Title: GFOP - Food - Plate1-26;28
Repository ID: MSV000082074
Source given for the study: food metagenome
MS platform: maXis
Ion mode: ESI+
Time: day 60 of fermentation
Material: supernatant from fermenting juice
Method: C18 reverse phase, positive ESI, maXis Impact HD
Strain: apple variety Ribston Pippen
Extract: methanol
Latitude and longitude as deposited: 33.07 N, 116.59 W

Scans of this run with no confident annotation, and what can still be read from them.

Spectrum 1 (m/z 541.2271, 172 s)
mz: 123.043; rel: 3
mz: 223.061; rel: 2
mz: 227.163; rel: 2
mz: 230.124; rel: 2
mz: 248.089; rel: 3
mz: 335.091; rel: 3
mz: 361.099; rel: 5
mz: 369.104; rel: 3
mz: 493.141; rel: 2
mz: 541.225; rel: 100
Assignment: Tentative composition C24H38NaO12+. This scan alone may not settle the call.

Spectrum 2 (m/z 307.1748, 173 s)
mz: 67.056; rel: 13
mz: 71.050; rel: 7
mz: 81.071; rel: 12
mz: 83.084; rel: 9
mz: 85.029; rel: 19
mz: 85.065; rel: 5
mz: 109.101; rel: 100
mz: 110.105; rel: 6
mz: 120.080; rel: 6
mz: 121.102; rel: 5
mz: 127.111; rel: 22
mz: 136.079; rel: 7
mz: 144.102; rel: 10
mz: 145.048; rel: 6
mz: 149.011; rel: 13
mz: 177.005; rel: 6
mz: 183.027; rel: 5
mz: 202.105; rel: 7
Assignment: Ion formula C14H27O7+; adduct and structure open. This scan alone may not settle the call.
Assigned peaks: 121.102 = C9H13+ | 109.101 = C8H13+ | 85.065 = C5H9O+ | 83.084 = C6H11+

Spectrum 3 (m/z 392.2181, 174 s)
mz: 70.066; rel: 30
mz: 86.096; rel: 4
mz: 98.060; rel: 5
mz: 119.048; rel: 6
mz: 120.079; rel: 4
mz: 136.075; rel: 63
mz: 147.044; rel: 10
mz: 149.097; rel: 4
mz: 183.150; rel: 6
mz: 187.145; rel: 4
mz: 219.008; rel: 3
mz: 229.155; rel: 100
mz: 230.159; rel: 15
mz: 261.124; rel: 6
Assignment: [M+H]+ of C20H29N3O5; a weak lead is Tyr-Pro-Ile, CCC(C)C(NC(=O)C1CCCN1C(=O)C(N)Cc1ccc(O)cc1)C(=O)O or something close to it.
Assigned peaks: 261.124 = C14H17N2O3+ | 229.155 = C11H21N2O3+ | 183.150 = C10H19N2O+ | 147.044 = C9H7O2+ | 136.075 = C8H10NO+ | 98.060 = C5H8NO+ | 86.096 = C5H12N+
Ranked candidates for C20H29N3O5 [M+H]+: Tyr-Pro-Ile, CCC(C)C(NC(=O)C1CCCN1C(=O)C(N)Cc1ccc(O)cc1)C(=O)O (0.11) | not listed (0.89)

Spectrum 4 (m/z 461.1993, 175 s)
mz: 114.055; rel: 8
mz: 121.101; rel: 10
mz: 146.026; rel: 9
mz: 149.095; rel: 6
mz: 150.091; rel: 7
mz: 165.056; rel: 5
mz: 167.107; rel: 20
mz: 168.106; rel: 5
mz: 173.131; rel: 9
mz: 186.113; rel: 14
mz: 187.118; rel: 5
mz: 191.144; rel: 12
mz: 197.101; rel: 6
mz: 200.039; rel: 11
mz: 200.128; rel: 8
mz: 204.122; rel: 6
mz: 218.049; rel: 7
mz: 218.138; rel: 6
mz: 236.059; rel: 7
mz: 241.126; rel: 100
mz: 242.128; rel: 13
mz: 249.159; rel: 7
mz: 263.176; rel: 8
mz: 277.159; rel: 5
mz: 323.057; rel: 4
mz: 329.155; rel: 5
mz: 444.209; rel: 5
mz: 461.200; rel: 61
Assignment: Tentative composition C19H34NaO11+. This ion alone may not settle the call.

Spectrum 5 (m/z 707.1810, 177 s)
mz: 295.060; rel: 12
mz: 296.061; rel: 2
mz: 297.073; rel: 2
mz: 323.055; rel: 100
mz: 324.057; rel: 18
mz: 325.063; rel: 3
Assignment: Tentative composition C32H35O18+.
Assigned peaks: 323.055 = C18H11O6+ | 295.060 = C17H11O5+

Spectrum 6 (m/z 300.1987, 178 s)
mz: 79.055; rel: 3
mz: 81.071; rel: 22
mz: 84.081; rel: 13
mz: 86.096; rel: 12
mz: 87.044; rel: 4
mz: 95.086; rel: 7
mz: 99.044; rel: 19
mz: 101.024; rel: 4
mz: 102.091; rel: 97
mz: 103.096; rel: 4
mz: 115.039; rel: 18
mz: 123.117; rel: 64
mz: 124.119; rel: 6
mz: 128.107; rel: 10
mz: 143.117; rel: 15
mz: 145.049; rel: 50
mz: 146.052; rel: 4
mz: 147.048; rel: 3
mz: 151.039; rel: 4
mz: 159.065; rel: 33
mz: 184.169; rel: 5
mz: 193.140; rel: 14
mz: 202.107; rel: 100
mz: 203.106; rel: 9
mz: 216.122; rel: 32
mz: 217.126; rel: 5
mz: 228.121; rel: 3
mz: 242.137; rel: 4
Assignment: Reads as magnesium adduct ion (MgC12H31NO4Na+).

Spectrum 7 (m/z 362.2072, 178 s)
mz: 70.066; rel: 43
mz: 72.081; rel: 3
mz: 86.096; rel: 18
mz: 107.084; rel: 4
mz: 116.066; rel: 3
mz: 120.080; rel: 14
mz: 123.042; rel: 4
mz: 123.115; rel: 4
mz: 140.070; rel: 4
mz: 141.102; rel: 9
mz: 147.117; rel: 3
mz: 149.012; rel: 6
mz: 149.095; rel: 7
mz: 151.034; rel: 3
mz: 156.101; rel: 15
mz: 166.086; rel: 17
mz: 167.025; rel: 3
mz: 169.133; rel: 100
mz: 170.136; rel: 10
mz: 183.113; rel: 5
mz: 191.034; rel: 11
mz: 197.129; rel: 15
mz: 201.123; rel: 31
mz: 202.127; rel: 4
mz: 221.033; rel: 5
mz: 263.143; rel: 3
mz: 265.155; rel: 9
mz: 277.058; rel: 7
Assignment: [M+H]+ of C19H27N3O4; a weak lead is Pro-Val-Phe, CC(C)C(NC(=O)C1CCCN1)C(=O)NC(Cc1ccccc1)C(=O)O or something close to it.
Assigned peaks: 265.155 = C14H21N2O3+ loss of C5H7NO | 201.123 = C9H17N2O3+ | 197.129 = C10H17N2O2+ | 191.034 = C10H7O4+ | 183.113 = C9H15N2O2+ | 169.133 = C9H17N2O+ | 166.086 = C9H12NO2+ | 141.102 = C7H13N2O+ | 120.080 = C8H10N+ | 86.096 = C5H12N+
Ranked candidates for C19H27N3O4 [M+H]+: Pro-Val-Phe, CC(C)C(NC(=O)C1CCCN1)C(=O)NC(Cc1ccccc1)C(=O)O (0.53) | not listed (0.47)

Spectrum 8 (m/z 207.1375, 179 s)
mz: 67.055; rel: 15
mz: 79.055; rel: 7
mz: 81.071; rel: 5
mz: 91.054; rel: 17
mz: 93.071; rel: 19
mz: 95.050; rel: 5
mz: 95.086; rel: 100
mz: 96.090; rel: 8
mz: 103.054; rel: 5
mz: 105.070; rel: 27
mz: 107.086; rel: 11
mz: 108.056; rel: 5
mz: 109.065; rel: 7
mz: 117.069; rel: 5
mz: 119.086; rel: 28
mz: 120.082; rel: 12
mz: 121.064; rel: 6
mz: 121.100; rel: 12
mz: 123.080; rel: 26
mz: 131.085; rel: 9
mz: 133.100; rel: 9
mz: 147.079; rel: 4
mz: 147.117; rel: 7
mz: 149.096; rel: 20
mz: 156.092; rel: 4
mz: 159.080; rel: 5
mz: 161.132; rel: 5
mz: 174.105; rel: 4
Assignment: Tentative formulas, best first: C13H19O2+ 0.59. Assuming C13H19O2+: peaks explained: 161.132 C12H17+, 159.080 C11H11O+, 149.096 C10H13O+, 147.117 C11H15+, 133.100 C10H13+, 131.085 C10H11+, 123.080 C8H11O+, 121.100 C9H13+, 121.064 C8H9O+, 119.086 C9H11+, 117.069 C9H9+, 109.065 C7H9O+, 107.086 C8H11+, 105.070 C8H9+, 103.054 C8H7+, 95.086 C7H11+, 93.071 C7H9+, 91.054 C7H7+, 79.055 C6H7+. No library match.

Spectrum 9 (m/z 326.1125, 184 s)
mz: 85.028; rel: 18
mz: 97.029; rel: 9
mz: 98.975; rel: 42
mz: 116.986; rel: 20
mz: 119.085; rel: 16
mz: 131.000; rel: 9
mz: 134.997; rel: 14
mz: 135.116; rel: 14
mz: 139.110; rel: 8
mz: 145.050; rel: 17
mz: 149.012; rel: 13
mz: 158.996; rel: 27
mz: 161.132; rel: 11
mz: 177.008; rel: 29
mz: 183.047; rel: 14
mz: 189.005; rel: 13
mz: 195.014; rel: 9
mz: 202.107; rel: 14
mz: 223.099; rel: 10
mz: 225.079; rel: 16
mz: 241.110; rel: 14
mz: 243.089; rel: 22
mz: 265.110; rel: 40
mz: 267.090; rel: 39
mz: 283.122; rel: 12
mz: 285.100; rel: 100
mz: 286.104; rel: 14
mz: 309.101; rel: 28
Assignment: Low-mass fragments fit 161.132 C12H17+, 135.116 C10H15+, 119.085 C9H11+, 85.028 C4H5O2+. No formula scored well. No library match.

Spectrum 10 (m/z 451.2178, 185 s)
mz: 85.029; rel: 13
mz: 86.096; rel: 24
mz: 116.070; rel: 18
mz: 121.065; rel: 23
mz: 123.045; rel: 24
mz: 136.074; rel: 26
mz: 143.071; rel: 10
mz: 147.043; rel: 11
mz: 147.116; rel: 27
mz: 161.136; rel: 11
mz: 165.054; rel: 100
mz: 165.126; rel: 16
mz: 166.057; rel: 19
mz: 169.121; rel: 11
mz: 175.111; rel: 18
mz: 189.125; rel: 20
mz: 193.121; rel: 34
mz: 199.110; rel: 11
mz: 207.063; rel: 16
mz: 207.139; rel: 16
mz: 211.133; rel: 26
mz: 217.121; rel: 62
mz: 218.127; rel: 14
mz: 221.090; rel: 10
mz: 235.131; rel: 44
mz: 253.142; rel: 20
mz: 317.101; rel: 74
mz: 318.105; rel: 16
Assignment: Low-mass fragments fit 147.116 C11H15+, 143.071 C7H11O3+, 116.070 C5H10NO2+, 86.096 C5H12N+, 85.029 C4H5O2+. Often a marker: 86.096 (leucine or isoleucine immonium); isomers are possible. No formula scored well. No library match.

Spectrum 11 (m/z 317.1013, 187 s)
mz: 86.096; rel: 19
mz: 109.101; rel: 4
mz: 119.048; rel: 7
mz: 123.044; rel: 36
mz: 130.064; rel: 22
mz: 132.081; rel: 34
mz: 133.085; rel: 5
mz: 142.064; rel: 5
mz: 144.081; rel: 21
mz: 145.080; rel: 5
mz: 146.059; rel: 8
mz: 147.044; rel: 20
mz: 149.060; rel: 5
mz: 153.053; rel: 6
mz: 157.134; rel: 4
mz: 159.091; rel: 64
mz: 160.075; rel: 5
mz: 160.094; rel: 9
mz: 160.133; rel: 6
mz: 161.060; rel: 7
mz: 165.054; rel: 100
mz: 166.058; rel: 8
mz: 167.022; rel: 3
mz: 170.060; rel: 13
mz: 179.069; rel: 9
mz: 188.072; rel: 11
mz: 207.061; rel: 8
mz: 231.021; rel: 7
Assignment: Low-mass fragments fit 160.133 C8H18NO2+, 159.091 C10H11N2+, 144.081 C10H10N+, 132.081 C9H10N+, 123.044 C7H7O2+, 86.096 C5H12N+. Often a marker: 159.091 (tryptophan immonium), 86.096 (leucine or isoleucine immonium); isomers are possible. No formula scored well. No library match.

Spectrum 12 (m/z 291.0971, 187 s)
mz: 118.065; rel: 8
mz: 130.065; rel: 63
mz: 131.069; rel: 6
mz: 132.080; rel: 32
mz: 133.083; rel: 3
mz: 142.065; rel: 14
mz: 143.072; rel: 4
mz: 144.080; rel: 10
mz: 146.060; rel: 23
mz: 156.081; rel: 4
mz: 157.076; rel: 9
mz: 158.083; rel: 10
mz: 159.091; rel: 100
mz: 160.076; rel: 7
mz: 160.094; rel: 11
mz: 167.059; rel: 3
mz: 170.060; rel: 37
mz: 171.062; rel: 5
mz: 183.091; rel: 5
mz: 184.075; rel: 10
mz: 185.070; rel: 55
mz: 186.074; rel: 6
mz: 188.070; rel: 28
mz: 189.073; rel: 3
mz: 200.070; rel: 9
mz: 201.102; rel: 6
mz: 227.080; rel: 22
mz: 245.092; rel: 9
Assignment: [M+H]+ of C14H14N2O5; best candidate, uncertain: Malonyltryptophan, O=C(O)CC(=O)NC(Cc1c[nH]c2ccccc12)C(=O)O. Class: Carboxylic acids and derivatives.
Assigned peaks: 245.092 = C13H13N2O3+ loss of CH2O2 | 227.080 = C13H11N2O2+ loss of CH2O2 + H2O | 201.102 = C12H13N2O+ loss of C2H2O4 | 200.070 = C12H10NO2+ loss of C2H5NO3 | 188.070 = C11H10NO2+ | 185.070 = C11H9N2O+ | 184.075 = C12H10NO+ | 183.091 = C12H11N2+ | 170.060 = C11H8NO+ | 160.076 = C10H10NO+ | 159.091 = C10H11N2+ | 157.076 = C10H9N2+ | 156.081 = C11H10N+ | 146.060 = C9H8NO+ | 144.080 = C10H10N+ | 142.065 = C10H8N+ | 132.080 = C9H10N+ | 130.065 = C9H8N+ | 118.065 = C8H8N+
Ranked candidates for C14H14N2O5 [M+H]+: Malonyltryptophan, O=C(O)CC(=O)NC(Cc1c[nH]c2ccccc12)C(=O)O (0.67) | not listed (0.33)

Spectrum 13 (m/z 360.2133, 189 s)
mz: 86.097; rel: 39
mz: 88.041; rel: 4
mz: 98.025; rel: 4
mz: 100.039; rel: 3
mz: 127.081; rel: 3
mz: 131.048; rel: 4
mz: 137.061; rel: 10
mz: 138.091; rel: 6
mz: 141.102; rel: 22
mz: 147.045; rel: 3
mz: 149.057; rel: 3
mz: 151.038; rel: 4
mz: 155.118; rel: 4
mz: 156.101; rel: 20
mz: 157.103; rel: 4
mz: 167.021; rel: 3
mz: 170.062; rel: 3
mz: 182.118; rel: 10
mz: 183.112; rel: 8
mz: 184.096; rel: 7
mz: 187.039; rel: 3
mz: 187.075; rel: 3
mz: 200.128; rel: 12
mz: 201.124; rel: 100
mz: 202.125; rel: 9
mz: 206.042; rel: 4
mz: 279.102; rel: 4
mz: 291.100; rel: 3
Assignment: Likely formula C16H29N3O6 ([M+H]+, ion C16H30N3O6+). This scan alone may not settle the call.
Assigned peaks: 201.124 = C9H17N2O3+ | 200.128 = C10H18NO3+ | 184.096 = C9H14NO3+ | 183.112 = C9H15N2O2+ | 151.038 = C8H7O3+ | 141.102 = C7H13N2O+ | 138.091 = C8H12NO+ | 86.097 = C5H12N+
Ranked candidates for C16H29N3O6 [M+H]+: Asp-Ile-Ile, CCC(C)C(NC(=O)C(NC(=O)C(N)CC(=O)O)C(C)CC)C(=O)O (0.08) | Asp-Leu-Ile, CCC(C)C(NC(=O)C(CC(C)C)NC(=O)C(N)CC(=O)O)C(=O)O (0.05) | Asp-Leu-Leu, CC(C)CC(NC(=O)C(CC(C)C)NC(=O)C(N)CC(=O)O)C(=O)O (0.05) | Asp-Ile-Leu, CCC(C)C(NC(=O)C(N)CC(=O)O)C(=O)NC(CC(C)C)C(=O)O (0.05) | not listed (0.77)

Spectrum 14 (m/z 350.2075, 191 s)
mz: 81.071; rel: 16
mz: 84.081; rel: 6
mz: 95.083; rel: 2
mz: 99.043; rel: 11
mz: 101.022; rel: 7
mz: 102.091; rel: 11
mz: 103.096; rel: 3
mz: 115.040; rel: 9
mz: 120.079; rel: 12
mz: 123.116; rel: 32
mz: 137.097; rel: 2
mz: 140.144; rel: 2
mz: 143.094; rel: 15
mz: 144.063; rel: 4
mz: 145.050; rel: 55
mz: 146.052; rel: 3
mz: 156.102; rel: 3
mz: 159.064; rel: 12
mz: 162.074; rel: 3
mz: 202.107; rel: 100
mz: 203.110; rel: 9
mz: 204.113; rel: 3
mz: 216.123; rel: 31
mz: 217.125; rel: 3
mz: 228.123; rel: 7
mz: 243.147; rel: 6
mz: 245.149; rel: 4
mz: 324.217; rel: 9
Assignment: Likely formula C18H27N3O4 ([M+H]+, ion C18H28N3O4+). This scan alone may not settle the call.
Assigned peaks: 228.123 = C11H18NO4+ | 216.123 = C10H18NO4+ | 202.107 = C9H16NO4+ | 145.050 = C6H9O4+ | 123.116 = C9H15+ | 115.040 = C5H7O3+ | 102.091 = C5H12NO+ | 101.022 = C4H5O3+ | 84.081 = C5H10N+

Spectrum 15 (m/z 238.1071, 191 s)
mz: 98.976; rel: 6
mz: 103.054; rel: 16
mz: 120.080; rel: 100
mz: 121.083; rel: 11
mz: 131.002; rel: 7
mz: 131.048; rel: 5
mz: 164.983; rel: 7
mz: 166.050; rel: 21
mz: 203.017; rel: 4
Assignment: [M+H]+ of C12H15NO4, probably N-lactoyl-phenylalanine, CC(O)C(=O)NC(Cc1ccccc1)C(=O)O. Class: Carboxylic acids and derivatives.
Assigned peaks: 166.050 = C8H8NO3+ loss of C4H8O | 120.080 = C8H10N+ phenylalanine immonium | 103.054 = C8H7+
Ranked candidates for C12H15NO4 [M+H]+: N-lactoyl-phenylalanine, CC(O)C(=O)NC(Cc1ccccc1)C(=O)O (0.90) | not listed (0.10)

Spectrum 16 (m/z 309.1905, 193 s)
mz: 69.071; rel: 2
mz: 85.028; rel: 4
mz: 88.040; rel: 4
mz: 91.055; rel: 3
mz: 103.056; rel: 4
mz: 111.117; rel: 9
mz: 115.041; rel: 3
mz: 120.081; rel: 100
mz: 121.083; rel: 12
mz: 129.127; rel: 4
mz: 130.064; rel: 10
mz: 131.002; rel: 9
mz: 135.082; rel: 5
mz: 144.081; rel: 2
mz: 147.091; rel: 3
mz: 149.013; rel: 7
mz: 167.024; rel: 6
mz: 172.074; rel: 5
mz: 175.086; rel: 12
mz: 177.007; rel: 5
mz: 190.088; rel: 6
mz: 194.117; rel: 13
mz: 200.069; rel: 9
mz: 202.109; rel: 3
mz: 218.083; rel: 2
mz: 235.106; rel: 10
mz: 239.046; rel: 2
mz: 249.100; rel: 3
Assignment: Low-mass fragments fit 120.081 C8H10N+, 111.117 C8H15+. Often a marker: 120.081 (phenylalanine immonium); isomers are possible. No formula scored well. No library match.

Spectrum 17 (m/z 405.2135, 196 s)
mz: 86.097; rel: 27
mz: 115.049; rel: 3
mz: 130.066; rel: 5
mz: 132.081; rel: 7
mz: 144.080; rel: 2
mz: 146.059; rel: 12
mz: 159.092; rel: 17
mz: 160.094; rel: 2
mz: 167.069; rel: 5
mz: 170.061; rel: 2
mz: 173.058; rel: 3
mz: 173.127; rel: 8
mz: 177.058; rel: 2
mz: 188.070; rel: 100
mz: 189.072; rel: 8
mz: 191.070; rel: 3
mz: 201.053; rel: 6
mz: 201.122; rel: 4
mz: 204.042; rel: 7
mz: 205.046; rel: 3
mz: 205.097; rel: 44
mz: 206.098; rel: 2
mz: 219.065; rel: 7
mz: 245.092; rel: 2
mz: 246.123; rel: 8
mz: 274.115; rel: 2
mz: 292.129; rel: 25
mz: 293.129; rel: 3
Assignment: [M+H]+ of C20H28N4O5; a weak lead is CCC(C)C(N)C(=O)NC(CO)C(=O)NC(Cc1c[nH]c2ccccc12)C(=O)O or something close to it. Class: Polypeptides.
Assigned peaks: 292.129 = C14H18N3O4+ | 246.123 = C13H16N3O2+ | 219.065 = C12H11O4+ | 205.097 = C11H13N2O2+ | 188.070 = C11H10NO2+ | 167.069 = C9H11O3+ | 159.092 = C10H11N2+ | 146.059 = C9H8NO+ | 132.081 = C9H10N+ | 130.066 = C9H8N+ | 86.097 = C5H12N+
Ranked candidates for C20H28N4O5 [M+H]+: CCC(C)C(N)C(=O)NC(CO)C(=O)NC(Cc1c[nH]c2ccccc12)C(=O)O (0.06) | CC(C)CC(N)C(=O)NC(CO)C(=O)NC(Cc1c[nH]c2ccccc12)C(=O)O (0.05) | not listed (0.89)

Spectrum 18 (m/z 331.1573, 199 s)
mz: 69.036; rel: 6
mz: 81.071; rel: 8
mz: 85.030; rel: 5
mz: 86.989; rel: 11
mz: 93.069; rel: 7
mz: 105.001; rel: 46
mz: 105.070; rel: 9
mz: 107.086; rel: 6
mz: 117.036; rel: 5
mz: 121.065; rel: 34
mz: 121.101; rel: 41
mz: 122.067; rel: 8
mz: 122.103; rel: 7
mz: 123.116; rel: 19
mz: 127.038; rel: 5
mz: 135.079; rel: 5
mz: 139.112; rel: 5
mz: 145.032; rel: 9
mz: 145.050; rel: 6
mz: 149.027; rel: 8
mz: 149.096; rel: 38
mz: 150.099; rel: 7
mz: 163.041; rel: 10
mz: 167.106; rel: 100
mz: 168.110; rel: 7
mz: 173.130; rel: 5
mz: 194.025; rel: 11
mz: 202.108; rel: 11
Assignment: Low-mass fragments fit 149.096 C10H13O+, 145.050 C6H9O4+, 139.112 C9H15O+, 123.116 C9H15+, 121.101 C9H13+, 121.065 C8H9O+, 107.086 C8H11+, 105.070 C8H9+, 93.069 C7H9+. No formula scored well. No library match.

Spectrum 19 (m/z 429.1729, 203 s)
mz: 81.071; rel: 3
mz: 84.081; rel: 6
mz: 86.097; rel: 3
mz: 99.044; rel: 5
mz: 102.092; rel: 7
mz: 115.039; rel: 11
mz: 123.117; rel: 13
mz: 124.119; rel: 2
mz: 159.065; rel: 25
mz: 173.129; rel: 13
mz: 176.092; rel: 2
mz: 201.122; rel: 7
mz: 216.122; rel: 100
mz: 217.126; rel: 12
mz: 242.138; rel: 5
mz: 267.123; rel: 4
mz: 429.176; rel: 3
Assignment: Ion formula C18H30NaO10+; adduct and structure open. This scan alone may not settle the call. Much of the strong signal is not assigned to this ion.
